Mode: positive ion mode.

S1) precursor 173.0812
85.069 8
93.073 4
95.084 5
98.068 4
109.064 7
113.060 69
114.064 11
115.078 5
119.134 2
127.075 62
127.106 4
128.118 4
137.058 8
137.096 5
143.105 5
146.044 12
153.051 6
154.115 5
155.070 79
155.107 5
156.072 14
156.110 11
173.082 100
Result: Ion C8H13O4+, likely [M+H]+ of C8H12O4; structure open. A better scan would help confirm this. (p = 0.77). It comes off at 2.2 min.
Peak assignments: 109.064 C7H9O+ loss of CH2O2 + H2O; 113.060 C6H9O2+ loss of C2H4O2; 127.075 C7H11O2+ loss of CH2O2; 155.070 C8H11O3+ loss of H2O; 173.082 precursor

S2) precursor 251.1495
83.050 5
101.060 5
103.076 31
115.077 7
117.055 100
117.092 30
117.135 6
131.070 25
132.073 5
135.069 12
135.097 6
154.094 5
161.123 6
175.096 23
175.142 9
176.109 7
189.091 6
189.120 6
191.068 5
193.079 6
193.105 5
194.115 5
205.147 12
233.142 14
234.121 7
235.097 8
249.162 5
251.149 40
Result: Ion C11H23O6+, likely [M+H]+ of C11H22O6; structure open. A better scan would help confirm this. (p = 0.90). It comes off at 2.6 min.
Peak assignments: 83.050 C5H7O+; 101.060 C5H9O2+; 103.076 C5H11O2+; 117.055 C5H9O3+; 131.070 C6H11O3+; 175.096 C8H15O4+ loss of C3H8O2; 251.149 precursor

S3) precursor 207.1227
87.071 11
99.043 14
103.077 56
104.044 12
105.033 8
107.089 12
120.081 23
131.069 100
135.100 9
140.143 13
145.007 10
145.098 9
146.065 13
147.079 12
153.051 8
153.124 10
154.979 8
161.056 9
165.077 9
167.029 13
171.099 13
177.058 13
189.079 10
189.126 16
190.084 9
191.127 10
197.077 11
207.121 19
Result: By mass alone: 140.143 C9H18N+, 120.081 C8H10N+. It comes off at 2.5 min.

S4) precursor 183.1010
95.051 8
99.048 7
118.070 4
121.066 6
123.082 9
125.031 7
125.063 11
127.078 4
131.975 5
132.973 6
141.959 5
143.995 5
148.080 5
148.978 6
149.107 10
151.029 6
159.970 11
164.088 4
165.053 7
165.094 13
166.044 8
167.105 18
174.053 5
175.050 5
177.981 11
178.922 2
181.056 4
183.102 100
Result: Ion formula C10H15O3+; adduct and structure open. It comes off at 2.0 min.

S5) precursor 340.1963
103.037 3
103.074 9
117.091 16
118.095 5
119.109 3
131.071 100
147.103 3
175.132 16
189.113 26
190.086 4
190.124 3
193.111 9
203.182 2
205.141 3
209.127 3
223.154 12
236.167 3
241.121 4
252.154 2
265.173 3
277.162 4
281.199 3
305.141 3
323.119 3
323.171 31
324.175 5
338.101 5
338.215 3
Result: Ion C14H30NO8+, likely [M+NH4]+ of C14H26O8; structure open. A better scan would help confirm this. (p = 0.88). It comes off at 3.3 min.
Peak assignments: 103.074 C5H11O2+; 117.091 C6H13O2+; 131.071 C6H11O3+; 175.132 C9H19O3+; 189.113 C9H17O4+; 223.154 C10H23O5+; 323.171 C14H27O8+ loss of NH3

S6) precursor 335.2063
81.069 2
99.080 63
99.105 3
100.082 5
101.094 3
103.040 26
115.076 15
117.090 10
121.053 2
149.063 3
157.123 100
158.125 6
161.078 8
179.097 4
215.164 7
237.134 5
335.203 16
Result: Ion C16H31O7+, likely [M+H]+ of C16H30O7; structure open. (p = 0.85). It comes off at 4.1 min.
Peak assignments: 99.080 C6H11O+; 103.040 C4H7O3+; 115.076 C6H11O2+; 117.090 C6H13O2+; 157.123 C9H17O2+; 215.164 C12H23O3+; 237.134 C10H21O6+ loss of C6H10O; 335.203 precursor

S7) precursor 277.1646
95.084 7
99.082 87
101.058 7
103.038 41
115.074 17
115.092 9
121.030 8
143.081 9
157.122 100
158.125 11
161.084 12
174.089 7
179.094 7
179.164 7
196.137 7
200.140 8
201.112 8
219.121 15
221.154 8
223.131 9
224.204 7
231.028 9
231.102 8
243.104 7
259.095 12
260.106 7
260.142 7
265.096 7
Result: Ion C13H25O6+, likely [M+H]+ of C13H24O6; structure open. A better scan would help confirm this. (p = 0.88). It comes off at 3.6 min.
Peak assignments: 95.084 C7H11+; 103.038 C4H7O3+; 115.074 C6H11O2+; 157.122 C9H17O2+; 201.112 C10H17O4+ loss of C3H8O2; 219.121 C10H19O5+ loss of C3H6O

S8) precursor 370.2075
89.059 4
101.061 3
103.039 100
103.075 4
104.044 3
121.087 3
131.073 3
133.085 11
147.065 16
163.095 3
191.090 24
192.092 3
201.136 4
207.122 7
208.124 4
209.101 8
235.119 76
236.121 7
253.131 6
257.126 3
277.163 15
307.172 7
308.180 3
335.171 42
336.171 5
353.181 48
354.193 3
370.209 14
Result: Tentative formulas, best first: C15H32NO9+ (82% of fragment height). If right, neutral C15H28O9, [M+NH4]+. Under C15H32NO9+: assigned ions: 353.181 C15H29O9+, 335.171 C15H27O8+, 277.163 C13H25O6+, 235.119 C10H19O6+, 209.101 C8H17O6+, 207.122 C9H19O5+, 191.090 C8H15O5+, 147.065 C6H11O4+, 133.085 C6H13O3+, 103.039 C4H7O3+, 89.059 C4H9O2+. Losses from the precursor: NH3 to 353.181, H2O + NH3 to 335.171. It comes off at 2.9 min.

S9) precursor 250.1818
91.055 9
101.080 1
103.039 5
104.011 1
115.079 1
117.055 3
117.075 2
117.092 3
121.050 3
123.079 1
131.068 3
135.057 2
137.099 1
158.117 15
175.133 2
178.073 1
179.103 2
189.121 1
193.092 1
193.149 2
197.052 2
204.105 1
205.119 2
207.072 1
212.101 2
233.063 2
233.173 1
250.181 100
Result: Best ion formula, uncertain: C15H24NO2+. A better scan would help confirm this. It comes off at 2.3 min.

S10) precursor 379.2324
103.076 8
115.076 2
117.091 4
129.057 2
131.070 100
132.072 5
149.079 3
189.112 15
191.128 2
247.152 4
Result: Best ion formula, uncertain: C18H35O8+. Another ion of the same compound would help confirm this. (p = 0.64). It comes off at 4.0 min.
Peak assignments: 103.076 C5H11O2+; 131.070 C6H11O3+; 189.112 C9H17O4+; 247.152 C12H23O5+

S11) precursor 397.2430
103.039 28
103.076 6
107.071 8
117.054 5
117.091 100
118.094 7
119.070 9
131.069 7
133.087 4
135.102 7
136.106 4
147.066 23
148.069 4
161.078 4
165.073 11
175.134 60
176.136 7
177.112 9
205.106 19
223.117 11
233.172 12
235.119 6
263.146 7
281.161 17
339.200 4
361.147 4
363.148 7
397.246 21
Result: Ion C18H37O9+, likely [M+H]+ of C18H36O9; structure open. (p = 0.88). It comes off at 3.4 min.
Peak assignments: 103.039 C4H7O3+; 103.076 C5H11O2+; 107.071 C4H11O3+; 117.054 C5H9O3+; 117.091 C6H13O2+; 119.070 C5H11O3+; 131.069 C6H11O3+; 135.102 C6H15O3+; 147.066 C6H11O4+; 175.134 C9H19O3+; 177.112 C8H17O4+; 205.106 C9H17O5+; 223.117 C9H19O6+; 235.119 C10H19O6+; 281.161 C12H25O7+; 339.200 C15H31O8+ loss of C3H6O; 397.246 precursor

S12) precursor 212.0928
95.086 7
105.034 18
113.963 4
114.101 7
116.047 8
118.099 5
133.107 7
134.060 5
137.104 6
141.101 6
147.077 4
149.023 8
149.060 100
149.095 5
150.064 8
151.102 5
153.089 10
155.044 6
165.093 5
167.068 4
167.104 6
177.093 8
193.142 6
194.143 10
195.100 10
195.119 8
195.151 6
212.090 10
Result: Best ion formula, uncertain: C10H14NO4+. (p = 0.54). It comes off at 2.7 min.
Peak assignments: 95.086 C7H11+; 105.034 C7H5O+; 134.060 C8H8NO+ loss of C2H6O3; 149.023 C8H5O3+ loss of C2H9NO; 149.060 C9H9O2+ loss of CH5NO2; 212.090 precursor

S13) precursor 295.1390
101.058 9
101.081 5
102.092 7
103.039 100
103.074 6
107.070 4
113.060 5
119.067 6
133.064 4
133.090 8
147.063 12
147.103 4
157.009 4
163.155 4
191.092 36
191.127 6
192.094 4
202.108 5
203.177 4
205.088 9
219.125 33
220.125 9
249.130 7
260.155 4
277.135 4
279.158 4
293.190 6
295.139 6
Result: Best ion formula, uncertain: C12H23O8+. Another ion of the same compound would help confirm this. (p = 0.86). It comes off at 2.4 min.
Peak assignments: 103.039 C4H7O3+; 113.060 C6H9O2+; 133.064 C9H9O+; 191.092 C8H15O5+; 191.127 C9H19O4+; 295.139 precursor

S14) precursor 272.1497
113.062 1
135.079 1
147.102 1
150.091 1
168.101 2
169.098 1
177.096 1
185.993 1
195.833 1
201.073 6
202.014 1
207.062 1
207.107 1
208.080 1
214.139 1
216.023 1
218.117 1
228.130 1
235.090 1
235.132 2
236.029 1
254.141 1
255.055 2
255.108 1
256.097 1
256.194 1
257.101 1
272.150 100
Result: Best ion formula, uncertain: C13H22NO5+. A better scan would help confirm this. It comes off at 2.3 min.

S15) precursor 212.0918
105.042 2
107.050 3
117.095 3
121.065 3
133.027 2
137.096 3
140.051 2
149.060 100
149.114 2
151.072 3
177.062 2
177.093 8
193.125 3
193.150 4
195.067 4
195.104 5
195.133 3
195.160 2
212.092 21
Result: Best ion formula, uncertain: C10H14NO4+. (p = 0.90). It comes off at 2.6 min.
Peak assignments: 149.060 C9H9O2+ loss of CH5NO2; 212.092 precursor

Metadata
Mass spectrometer: maXis
Study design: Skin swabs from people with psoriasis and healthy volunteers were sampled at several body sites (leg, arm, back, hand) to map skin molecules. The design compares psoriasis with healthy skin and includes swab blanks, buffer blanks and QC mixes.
Run type: blank
Study: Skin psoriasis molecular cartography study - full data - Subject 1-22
